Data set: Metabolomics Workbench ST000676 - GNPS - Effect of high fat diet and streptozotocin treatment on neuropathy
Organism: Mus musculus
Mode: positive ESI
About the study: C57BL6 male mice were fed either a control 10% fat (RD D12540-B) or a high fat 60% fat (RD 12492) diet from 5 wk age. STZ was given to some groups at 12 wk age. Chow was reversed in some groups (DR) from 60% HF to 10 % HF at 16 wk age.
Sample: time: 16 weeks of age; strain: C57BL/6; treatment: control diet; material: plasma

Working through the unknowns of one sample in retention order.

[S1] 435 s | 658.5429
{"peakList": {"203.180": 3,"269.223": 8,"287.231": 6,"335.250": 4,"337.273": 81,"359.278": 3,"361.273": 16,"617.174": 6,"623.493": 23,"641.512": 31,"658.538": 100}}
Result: Ion formula probably C41H72NO5+.

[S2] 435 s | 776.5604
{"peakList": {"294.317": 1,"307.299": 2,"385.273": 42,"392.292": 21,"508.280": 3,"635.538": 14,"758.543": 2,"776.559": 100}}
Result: Peaks explained: 758.543 C45H77NO6P+, 508.280 C27H43NO6P+. Tentatively the lipid PE O-40:7 (C45H78NO7P, [M+H]+).

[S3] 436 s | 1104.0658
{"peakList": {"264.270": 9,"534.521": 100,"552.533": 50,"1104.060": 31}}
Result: Ion formula probably C70H139N2O6+. Some main peaks are unassigned, so the spectrum may be mixed.

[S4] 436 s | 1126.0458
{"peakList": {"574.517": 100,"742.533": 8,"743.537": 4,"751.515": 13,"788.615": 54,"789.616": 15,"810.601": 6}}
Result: Ion formula probably C70H138N2NaO6+. Another ion of the same compound would help confirm this. Some main peaks are unassigned, so the spectrum may be mixed.

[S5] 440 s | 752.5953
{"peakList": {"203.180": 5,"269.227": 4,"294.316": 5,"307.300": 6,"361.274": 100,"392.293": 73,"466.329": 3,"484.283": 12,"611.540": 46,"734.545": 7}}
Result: Candidate ion formulas, none certain: C44H83NO6P+, score 0.55. If right, neutral C44H82NO6P, [M+H]+. Under C44H83NO6P+: fragments: 611.540 C41H71O3+, 484.283 C25H43NO6P+, 361.274 C23H37O3+, 307.300 C21H39O+.

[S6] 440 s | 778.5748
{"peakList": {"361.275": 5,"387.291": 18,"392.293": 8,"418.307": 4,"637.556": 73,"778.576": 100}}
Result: Tentatively the lipid PE O-40:6 (C45H80NO7P, [M+H]+).

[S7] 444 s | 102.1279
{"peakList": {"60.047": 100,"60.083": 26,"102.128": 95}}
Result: Ion formula probably C6H16N+.

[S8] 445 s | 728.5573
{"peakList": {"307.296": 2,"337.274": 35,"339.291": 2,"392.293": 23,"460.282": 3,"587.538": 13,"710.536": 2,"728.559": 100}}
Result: Tentatively the lipid PE O-36:3 (C41H78NO7P, [M+H]+).

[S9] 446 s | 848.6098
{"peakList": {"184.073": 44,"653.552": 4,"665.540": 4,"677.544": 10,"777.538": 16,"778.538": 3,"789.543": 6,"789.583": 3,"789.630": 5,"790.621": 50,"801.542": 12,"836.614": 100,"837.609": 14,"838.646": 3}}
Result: Fragment formulas: 777.538 C45H78O8P+, 677.544 C38H78O7P+, 184.073 C5H15NO4P+. Ion formula probably C49H87NO8P+.

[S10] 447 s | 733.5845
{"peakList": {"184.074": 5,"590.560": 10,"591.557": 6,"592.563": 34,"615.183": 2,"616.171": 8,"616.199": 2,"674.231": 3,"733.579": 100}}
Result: Candidate ion formulas, none certain: C40H82N2O7P+, score 0.37. Neutral losses: C2H8NO4P to 592.563.

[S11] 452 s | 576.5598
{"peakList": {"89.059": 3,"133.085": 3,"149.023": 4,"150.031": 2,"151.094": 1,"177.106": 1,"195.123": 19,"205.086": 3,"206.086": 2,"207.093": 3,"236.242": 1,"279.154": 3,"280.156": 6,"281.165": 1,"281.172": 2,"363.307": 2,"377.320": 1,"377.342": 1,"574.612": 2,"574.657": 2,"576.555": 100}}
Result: Fragments: 363.307 C20H43O5+, 195.123 C8H19O5+. Ion formula probably C34H74NO5+.
Structure candidates for C34H70O5 [M+NH4]+, most likely first: CCCCCCCCCCCCCCCCCCCCCCCCCCOCCOCCOCCOCCO (in silico) 16%; other 84%

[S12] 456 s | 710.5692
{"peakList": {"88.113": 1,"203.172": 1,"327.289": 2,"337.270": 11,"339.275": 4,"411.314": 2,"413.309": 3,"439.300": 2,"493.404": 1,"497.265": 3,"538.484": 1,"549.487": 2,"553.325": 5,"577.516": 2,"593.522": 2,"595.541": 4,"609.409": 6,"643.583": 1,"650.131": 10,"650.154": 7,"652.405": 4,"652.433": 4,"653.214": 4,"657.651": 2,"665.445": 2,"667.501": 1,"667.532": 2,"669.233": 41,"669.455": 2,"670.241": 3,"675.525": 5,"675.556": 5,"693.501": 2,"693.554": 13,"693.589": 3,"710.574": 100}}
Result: Ion formula probably C45H76NO5+.

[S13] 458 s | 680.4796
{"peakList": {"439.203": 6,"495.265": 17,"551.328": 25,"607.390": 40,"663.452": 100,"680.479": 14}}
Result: [M+NH4]+ of C42H63O4P, probably Tris(2,4-di-tert-butylphenyl)phosphate, CC(C)(C)c1ccc(OP(=O)(Oc2ccc(C(C)(C)C)cc2C(C)(C)C)Oc2ccc(C(C)(C)C)cc2C(C)(C)C)c(C(C)(C)C)c1. Class: Organic phosphoric acids and derivatives.
Structure candidates for C42H63O4P [M+NH4]+, most likely first: Tris(2,4-di-tert-butylphenyl)phosphate, CC(C)(C)c1ccc(OP(=O)(Oc2ccc(C(C)(C)C)cc2C(C)(C)C)Oc2ccc(C(C)(C)C)cc2C(C)(C)C)c(C(C)(C)C)c1 73%; tris(3,5-ditert-butylphenyl) phosphate, CC(C)(C)c1cc(OP(=O)(Oc2cc(C(C)(C)C)cc(C(C)(C)C)c2)Oc2cc(C(C)(C)C)cc(C(C)(C)C)c2)cc(C(C)(C)C)c1 4%; other 23%

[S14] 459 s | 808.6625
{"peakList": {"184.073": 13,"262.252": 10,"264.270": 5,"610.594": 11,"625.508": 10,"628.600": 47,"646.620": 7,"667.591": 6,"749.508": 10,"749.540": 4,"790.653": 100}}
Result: Fragments: 790.653 C48H88NO7+, 667.591 C41H79O6+, 628.600 C42H78NO2+, 625.508 C37H69O7+, 610.594 C42H76NO+, 262.252 C18H32N+. Tentatively the lipid HexCer 42:3;O2 (C48H89NO8, [M+H]+).

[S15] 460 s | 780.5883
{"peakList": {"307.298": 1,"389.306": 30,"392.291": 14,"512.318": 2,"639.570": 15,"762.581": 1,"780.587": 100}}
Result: Tentatively the lipid PE O-40:5 (C45H82NO7P, [M+H]+).

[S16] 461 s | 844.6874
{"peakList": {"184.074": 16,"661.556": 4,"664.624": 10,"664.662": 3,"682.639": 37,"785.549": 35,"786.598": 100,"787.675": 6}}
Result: The ion is C48H94NO10+.
